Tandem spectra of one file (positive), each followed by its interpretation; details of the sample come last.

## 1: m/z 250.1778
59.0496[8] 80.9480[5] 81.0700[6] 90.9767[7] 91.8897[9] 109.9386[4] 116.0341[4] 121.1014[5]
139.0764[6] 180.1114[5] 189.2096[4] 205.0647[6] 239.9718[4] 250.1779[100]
The ion is C13H25NNaO2+. Another ion of the same compound would help confirm this. RT 5.5 min.

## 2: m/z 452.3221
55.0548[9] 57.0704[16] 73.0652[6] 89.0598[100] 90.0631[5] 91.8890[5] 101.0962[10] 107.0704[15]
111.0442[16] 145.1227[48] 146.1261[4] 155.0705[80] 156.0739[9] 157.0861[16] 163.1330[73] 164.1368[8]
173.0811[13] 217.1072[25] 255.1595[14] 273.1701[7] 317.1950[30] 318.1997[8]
[M+NH4]+ of C22H42O8, probably Bis[2-(2-butoxyethoxy)ethyl] hexandioate, CCCCOCCOCCOC(=O)CCCCC(=O)OCCOCCOCCCC. Estimated probability 0.70. RT 5.5 min.
Structure candidates for C22H42O8 [M+NH4]+, most likely first: Bis[2-(2-butoxyethoxy)ethyl] hexandioate, CCCCOCCOCCOC(=O)CCCCC(=O)OCCOCCOCCCC, p=0.70; bis[2-(2-butoxyethoxy)ethyl] 2-propylpropanedioate, CCCCOCCOCCOC(=O)C(CCC)C(=O)OCCOCCOCCCC, p=0.03; none of these, p=0.27
Peaks: 55.0548 C4H7+; 57.0704 C4H9+; 73.0652 C4H9O+; 89.0598 C4H9O2+; 101.0962 C6H13O+; 107.0704 C4H11O3+; 111.0442 C6H7O2+; 145.1227 C8H17O2+; 155.0705 C8H11O3+; 157.0861 C8H13O3+; 163.1330 C8H19O3+; 173.0811 C8H13O4+; 217.1072 C10H17O5+

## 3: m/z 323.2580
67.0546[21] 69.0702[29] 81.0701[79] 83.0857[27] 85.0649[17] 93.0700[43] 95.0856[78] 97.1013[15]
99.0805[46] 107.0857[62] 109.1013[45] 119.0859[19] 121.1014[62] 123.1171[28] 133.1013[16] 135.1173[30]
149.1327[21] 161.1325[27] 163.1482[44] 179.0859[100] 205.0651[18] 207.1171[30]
The ion is C20H35O3+. Estimated probability 1.00. RT 5.4 min.
Peaks: 67.0546 C5H7+; 69.0702 C5H9+; 81.0701 C6H9+; 83.0857 C6H11+; 85.0649 C5H9O+; 93.0700 C7H9+; 95.0856 C7H11+; 97.1013 C7H13+; 99.0805 C6H11O+; 107.0857 C8H11+; 109.1013 C8H13+; 119.0859 C9H11+; 121.1014 C9H13+; 123.1171 C9H15+; 133.1013 C10H13+ (C10H22O3 lost); 135.1173 C10H15+ (C10H20O3 lost); 149.1327 C11H17+ (C9H18O3 lost); 161.1325 C12H17+ (C8H18O3 lost); 163.1482 C12H19+ (C8H16O3 lost)

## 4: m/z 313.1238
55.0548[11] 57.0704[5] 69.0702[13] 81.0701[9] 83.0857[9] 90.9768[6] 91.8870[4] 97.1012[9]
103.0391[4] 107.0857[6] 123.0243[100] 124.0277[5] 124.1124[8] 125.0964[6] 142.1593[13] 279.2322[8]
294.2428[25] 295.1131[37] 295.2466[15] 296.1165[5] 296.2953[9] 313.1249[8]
Best ion formula, uncertain: C19H18FO3+. Estimated probability 0.53. RT 5.6 min.
Peaks: 55.0548 C4H7+; 57.0704 C4H9+; 69.0702 C5H9+; 81.0701 C6H9+; 83.0857 C6H11+; 97.1012 C7H13+; 103.0391 C4H7O3+; 107.0857 C8H11+; 123.0243 C7H4FO+ (C12H14O2 lost); 125.0964 C8H13O+ (C11H5FO2 lost); 295.1131 C19H16FO2+ (H2O lost); 313.1249 C19H18FO3+ (precursor)

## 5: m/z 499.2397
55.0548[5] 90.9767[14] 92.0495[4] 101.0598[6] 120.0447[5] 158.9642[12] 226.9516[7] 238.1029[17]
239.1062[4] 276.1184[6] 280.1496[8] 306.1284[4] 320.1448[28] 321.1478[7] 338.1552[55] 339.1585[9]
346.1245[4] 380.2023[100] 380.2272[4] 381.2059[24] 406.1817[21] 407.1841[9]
[M+H]+ of C31H31FN2O3, probably CC(C)c1c(C(=O)Nc2ccccc2)c(-c2ccccc2)c(-c2ccc(F)cc2)n1CCCCC(=O)O. Estimated probability 0.75. RT 5.4 min.
Structure candidates for C31H31FN2O3 [M+H]+, most likely first: CC(C)c1c(C(=O)Nc2ccccc2)c(-c2ccccc2)c(-c2ccc(F)cc2)n1CCCCC(=O)O, p=0.75; none of these, p=0.25
Peaks: 55.0548 C4H7+; 92.0495 C6H6N+; 101.0598 C5H9O2+; 120.0447 C7H6NO+; 238.1029 C16H13FN+; 276.1184 C19H15FN+; 280.1496 C19H19FN+; 346.1245 C22H17FNO2+ (C9H15NO lost)

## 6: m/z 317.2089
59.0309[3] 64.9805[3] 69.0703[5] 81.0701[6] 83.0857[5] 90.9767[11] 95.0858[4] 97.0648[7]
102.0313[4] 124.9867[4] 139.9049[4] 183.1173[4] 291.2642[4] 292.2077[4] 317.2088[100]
Best ion formula, uncertain: C18H30NaO3+. A better scan would help confirm this. RT 5.5 min.

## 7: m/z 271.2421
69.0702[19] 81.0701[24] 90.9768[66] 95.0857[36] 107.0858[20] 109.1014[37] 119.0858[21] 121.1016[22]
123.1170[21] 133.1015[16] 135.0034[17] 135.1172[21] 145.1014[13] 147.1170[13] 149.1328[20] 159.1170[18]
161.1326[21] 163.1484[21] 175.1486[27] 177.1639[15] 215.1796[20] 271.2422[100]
The ion is C20H31+. Estimated probability 1.00. RT 5.4 min.
Peaks: 69.0702 C5H9+; 81.0701 C6H9+ (C14H22 lost); 95.0857 C7H11+ (C13H20 lost); 107.0858 C8H11+ (C12H20 lost); 109.1014 C8H13+ (C12H18 lost); 119.0858 C9H11+ (C11H20 lost); 121.1016 C9H13+ (C11H18 lost); 123.1170 C9H15+ (C11H16 lost); 133.1015 C10H13+ (C10H18 lost); 135.1172 C10H15+ (C10H16 lost); 145.1014 C11H13+ (C9H18 lost); 147.1170 C11H15+ (C9H16 lost); 149.1328 C11H17+ (C9H14 lost); 159.1170 C12H15+ (C8H16 lost); 161.1326 C12H17+ (C8H14 lost); 163.1484 C12H19+ (C8H12 lost); 175.1486 C13H19+ (C7H12 lost); 177.1639 C13H21+ (C7H10 lost); 215.1796 C16H23+ (C4H8 lost); 271.2422 C20H31+ (precursor)

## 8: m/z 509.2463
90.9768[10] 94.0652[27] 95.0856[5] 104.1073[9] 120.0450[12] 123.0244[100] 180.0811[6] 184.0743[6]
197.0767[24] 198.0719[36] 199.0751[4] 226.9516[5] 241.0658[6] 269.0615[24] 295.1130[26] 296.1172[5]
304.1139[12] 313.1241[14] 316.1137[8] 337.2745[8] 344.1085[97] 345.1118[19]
By mass alone: 104.1073 C5H14NO+, 94.0652 C6H8N+. RT 5.5 min.

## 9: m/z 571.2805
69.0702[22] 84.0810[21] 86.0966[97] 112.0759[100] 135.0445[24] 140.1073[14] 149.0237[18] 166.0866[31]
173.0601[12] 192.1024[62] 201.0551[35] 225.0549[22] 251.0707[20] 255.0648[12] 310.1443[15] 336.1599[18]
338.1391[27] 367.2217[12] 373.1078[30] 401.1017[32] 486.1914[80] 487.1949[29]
Tentatively O=C(C=CC1C(C(=O)N2CCCCC2)C(C=Cc2ccc3c(c2)OCO3)C1c1ccc2c(c1)OCO2)N1CCCCC1 or a related isomer (C34H38N2O6, [M+H]+). Class: Benzodioxoles. Estimated probability 0.52. RT 5.5 min.
Structure candidates for C34H38N2O6 [M+H]+, most likely first: O=C(C1C=CC(c2ccc3c(c2)OCO3)C(C=Cc2ccc3c(c2)OCO3)C1C(=O)N1CCCCC1)N1CCCCC1, p=0.14; O=C(C1C=CC(c2ccc3c(c2)OCO3)C(C(=O)N2CCCCC2)C1C=Cc1ccc2c(c1)OCO2)N1CCCCC1, p=0.05; O=C(C=CC1C(C(=O)N2CCCCC2)C(C=Cc2ccc3c(c2)OCO3)C1c1ccc2c(c1)OCO2)N1CCCCC1, p=0.03; O=C(C=CC1C(C(=O)N2CCCCC2)C=CC(c2ccc3c(c2)OCO3)C1c1ccc2c(c1)OCO2)N1CCCCC1, p=0.03; none of these, p=0.75
Peaks: 69.0702 C5H9+; 84.0810 C5H10N+; 86.0966 C5H12N+; 112.0759 C6H10NO+; 135.0445 C8H7O2+; 140.1073 C8H14NO+; 149.0237 C8H5O3+; 166.0866 C9H12NO2+; 173.0601 C11H9O2+; 192.1024 C11H14NO2+; 201.0551 C12H9O3+; 225.0549 C14H9O3+; 251.0707 C16H11O3+; 255.0648 C15H11O4+; 310.1443 C19H20NO3+; 336.1599 C21H22NO3+; 338.1391 C20H20NO4+; 373.1078 C23H17O5+ (C11H22N2O lost); 401.1017 C24H17O6+ (C10H22N2 lost); 486.1914 C29H28NO6+ (C5H11N lost)

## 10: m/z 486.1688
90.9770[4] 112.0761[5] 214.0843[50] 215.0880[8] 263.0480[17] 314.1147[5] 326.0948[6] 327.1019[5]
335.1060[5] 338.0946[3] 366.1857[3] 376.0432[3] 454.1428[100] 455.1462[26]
Precursor loses CH4O to 454.1428. By mass alone: 112.0761 C6H10NO+. RT 5.5 min.

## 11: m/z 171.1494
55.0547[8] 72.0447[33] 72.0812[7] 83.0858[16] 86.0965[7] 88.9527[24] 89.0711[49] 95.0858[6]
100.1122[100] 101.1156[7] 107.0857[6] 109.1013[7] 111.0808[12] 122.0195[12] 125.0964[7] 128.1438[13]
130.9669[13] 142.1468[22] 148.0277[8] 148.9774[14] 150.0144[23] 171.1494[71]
C9H19N2O+; most likely C9H18N2O as [M+H]+. No structure assigned. Estimated probability 0.84. RT 5.5 min.
Peaks: 55.0547 C4H7+ (C5H12N2O lost); 72.0447 C3H6NO+ (C6H13N lost); 72.0812 C4H10N+ (C5H9NO lost); 83.0858 C6H11+ (C3H8N2O lost); 86.0965 C5H12N+ (C4H7NO lost); 89.0711 C3H9N2O+ (C6H10 lost); 95.0858 C7H11+ (C2H8N2O lost); 100.1122 C6H14N+ (C3H5NO lost); 107.0857 C8H11+ (CH8N2O lost); 109.1013 C8H13+ (CH6N2O lost); 111.0808 C7H11O+ (C2H8N2 lost); 125.0964 C8H13O+ (CH6N2 lost); 128.1438 C8H18N+ (HNCO lost); 171.1494 C9H19N2O+ (precursor)

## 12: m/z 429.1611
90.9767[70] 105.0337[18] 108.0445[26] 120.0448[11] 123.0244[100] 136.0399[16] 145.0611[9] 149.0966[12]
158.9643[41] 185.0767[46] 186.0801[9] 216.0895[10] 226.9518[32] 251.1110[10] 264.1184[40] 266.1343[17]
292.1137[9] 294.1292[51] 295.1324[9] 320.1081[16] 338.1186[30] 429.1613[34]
By mass alone: 149.0966 C10H13O+, 145.0611 C5H9N2O3+, 108.0445 C6H6NO+. RT 5.4 min.

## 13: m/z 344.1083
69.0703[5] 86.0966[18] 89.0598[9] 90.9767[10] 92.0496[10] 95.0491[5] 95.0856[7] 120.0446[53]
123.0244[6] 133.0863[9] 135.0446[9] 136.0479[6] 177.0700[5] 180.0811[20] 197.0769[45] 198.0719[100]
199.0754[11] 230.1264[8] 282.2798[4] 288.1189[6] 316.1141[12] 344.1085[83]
Precursor loses CO to 316.1141. Tentative formulas, best first: C15H23NO4PS+, score 0.71. The first would be C15H22NO4PS as [M+H]+. If C15H23NO4PS+: assigned ions: 316.1141 C14H23NO3PS+, 180.0811 C13H10N+, 177.0700 C14H9+, 120.0446 C7H6NO+, 95.0856 C7H11+, 95.0491 C6H7O+, 92.0496 C6H6N+, 86.0966 C5H12N+, 69.0703 C5H9+. RT 5.5 min.

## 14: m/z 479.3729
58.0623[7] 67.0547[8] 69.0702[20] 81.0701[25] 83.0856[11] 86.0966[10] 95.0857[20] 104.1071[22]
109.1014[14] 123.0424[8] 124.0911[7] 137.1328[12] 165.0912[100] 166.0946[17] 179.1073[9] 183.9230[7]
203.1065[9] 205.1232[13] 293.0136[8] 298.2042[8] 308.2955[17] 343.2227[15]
By mass alone: 137.1328 C10H17+, 109.1014 C8H13+, 104.1071 C5H14NO+, 95.0857 C7H11+, 86.0966 C5H12N+, 83.0856 C6H11+, 81.0701 C6H9+, 69.0702 C5H9+, 67.0547 C5H7+. RT 5.5 min.

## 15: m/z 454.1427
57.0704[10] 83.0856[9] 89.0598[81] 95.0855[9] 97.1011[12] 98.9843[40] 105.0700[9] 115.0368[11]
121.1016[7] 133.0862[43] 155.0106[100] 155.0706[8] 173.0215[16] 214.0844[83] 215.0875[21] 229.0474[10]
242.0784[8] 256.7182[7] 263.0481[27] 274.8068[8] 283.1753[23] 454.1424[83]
By mass alone: 155.0706 C8H11O3+, 133.0862 C6H13O3+, 121.1016 C9H13+, 105.0700 C8H9+, 97.1011 C7H13+, 95.0855 C7H11+, 89.0598 C4H9O2+, 83.0856 C6H11+, 57.0704 C4H9+. RT 5.6 min.

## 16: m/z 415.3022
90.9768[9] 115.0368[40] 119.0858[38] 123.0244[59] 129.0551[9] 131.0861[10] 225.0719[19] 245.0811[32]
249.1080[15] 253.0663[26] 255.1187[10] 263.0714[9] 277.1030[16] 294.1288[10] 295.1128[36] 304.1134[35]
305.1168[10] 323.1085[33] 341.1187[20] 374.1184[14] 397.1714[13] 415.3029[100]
By mass alone: 131.0861 C10H11+, 129.0551 C6H9O3+, 119.0858 C9H11+. RT 5.4 min.

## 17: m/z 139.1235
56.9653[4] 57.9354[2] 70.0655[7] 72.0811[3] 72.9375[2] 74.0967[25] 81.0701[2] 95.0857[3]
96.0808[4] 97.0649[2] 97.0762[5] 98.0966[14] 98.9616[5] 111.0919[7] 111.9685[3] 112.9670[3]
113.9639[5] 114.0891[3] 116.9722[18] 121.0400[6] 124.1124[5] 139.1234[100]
Best ion formula, uncertain: C8H15N2+. This spectrum alone may not be enough to confirm it. Estimated probability 0.71. RT 5.5 min.
Peaks: 70.0655 C4H8N+ (C4H7N lost); 72.0811 C4H10N+ (C4H5N lost); 74.0967 C4H12N+ (C4H3N lost); 81.0701 C6H9+ (C2H6N2 lost); 95.0857 C7H11+ (CH4N2 lost); 96.0808 C6H10N+ (C2H5N lost); 97.0762 C5H9N2+ (C3H6 lost); 98.0966 C6H12N+ (C2H3N lost); 111.0919 C6H11N2+ (C2H4 lost); 139.1234 C8H15N2+ (precursor)

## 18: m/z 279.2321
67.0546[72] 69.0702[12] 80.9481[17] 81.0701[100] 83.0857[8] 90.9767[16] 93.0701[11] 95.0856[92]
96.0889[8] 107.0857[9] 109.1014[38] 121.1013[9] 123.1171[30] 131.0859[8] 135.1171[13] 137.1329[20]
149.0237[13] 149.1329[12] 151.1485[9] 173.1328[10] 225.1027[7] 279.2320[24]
Tentatively the lipid FA 18:2;O (C18H32O3, [M+H-H2O]+). Estimated probability 0.54. RT 5.5 min.
Peaks: 67.0546 C5H7+; 69.0702 C5H9+; 81.0701 C6H9+ (C12H22O2 lost); 83.0857 C6H11+ (C12H20O2 lost); 93.0701 C7H9+ (C11H22O2 lost); 95.0856 C7H11+ (C11H20O2 lost); 107.0857 C8H11+ (C10H20O2 lost); 109.1014 C8H13+ (C10H18O2 lost); 121.1013 C9H13+ (C9H18O2 lost); 123.1171 C9H15+ (C9H16O2 lost); 131.0859 C10H11+ (C8H20O2 lost); 135.1171 C10H15+ (C8H16O2 lost); 137.1329 C10H17+ (C8H14O2 lost); 149.1329 C11H17+ (C7H14O2 lost); 151.1485 C11H19+ (C7H12O2 lost); 279.2320 C18H31O2+ (precursor)

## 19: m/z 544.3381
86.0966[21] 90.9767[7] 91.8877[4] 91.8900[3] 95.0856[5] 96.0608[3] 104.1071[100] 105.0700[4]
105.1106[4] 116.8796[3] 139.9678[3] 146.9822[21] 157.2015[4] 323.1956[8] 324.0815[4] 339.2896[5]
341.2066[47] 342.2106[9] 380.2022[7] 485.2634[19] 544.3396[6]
Tentatively the lipid LPC 18:1 (C26H52NO7P, [M+Na]+). Estimated probability 0.65. RT 5.4 min.
Peaks: 86.0966 C5H12N+; 95.0856 C7H11+; 104.1071 C5H14NO+; 146.9822 C2H5NaO4P+; 339.2896 C21H39O3+; 485.2634 C23H43NaO7P+ (C3H9N lost); 544.3396 C26H52NNaO7P+ (precursor)

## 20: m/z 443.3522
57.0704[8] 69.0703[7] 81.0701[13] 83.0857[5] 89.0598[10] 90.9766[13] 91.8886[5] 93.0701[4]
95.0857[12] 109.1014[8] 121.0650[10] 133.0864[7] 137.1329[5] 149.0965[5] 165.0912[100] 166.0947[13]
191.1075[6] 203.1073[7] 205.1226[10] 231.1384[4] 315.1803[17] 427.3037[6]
C29H47O3+; most likely C29H46O3 as [M+H]+. No structure assigned. Class: Prenol lipids. Estimated probability 0.79. RT 5.5 min.
Structure candidates for C29H46O3 [M+H]+, most likely first: CC(C)=CCCC(C)=CCCC(C)=CCCC(C)(O)CCc1c(C)c(O)c(C)c(C)c1O, p=0.17; CC(C)=CCCC(C)=CCCC(C)=CCCC(C)(O)CCc1c(C)c(C)c(O)c(O)c1C, p=0.05; none of these, p=0.78
Peaks: 57.0704 C4H9+; 69.0703 C5H9+; 81.0701 C6H9+; 83.0857 C6H11+; 93.0701 C7H9+; 95.0857 C7H11+; 109.1014 C8H13+; 121.0650 C8H9O+; 137.1329 C10H17+; 149.0965 C10H13O+; 165.0912 C10H13O2+; 191.1075 C12H15O2+; 203.1073 C13H15O2+; 205.1226 C13H17O2+; 231.1384 C15H19O2+

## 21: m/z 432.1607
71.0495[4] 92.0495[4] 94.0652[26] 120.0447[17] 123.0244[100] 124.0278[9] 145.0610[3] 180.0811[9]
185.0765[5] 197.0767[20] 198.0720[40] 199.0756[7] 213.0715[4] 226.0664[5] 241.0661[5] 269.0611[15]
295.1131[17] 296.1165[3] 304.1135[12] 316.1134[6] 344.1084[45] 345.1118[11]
Best ion formula, uncertain: C26H23FNO4+. Estimated probability 0.67. RT 5.5 min.
Structure candidates, most likely first: CC(C)C(=O)C1(C(=O)Nc2ccccc2)OC1(C(=O)c1ccc(F)cc1)c1ccccc1 as [M+H]+, p=0.27; CC(C)C1(O)OC(O)(c2ccc(F)cc2)C2(c3ccccc3)OC12C(=O)Nc1ccccc1 as [M+H-H2O]+, p=0.04; none of these, p=0.69
Peaks: 71.0495 C4H7O+; 94.0652 C6H8N+; 120.0447 C7H6NO+; 123.0244 C7H4FO+; 180.0811 C13H10N+; 185.0765 C13H10F+; 197.0767 C14H10F+; 198.0720 C13H9FN+

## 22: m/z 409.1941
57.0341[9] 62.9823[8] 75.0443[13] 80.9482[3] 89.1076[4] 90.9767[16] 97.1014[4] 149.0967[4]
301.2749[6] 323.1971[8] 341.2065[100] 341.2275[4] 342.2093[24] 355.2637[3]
By mass alone: 75.0443 C3H7O2+, 57.0341 C3H5O+. RT 5.4 min.
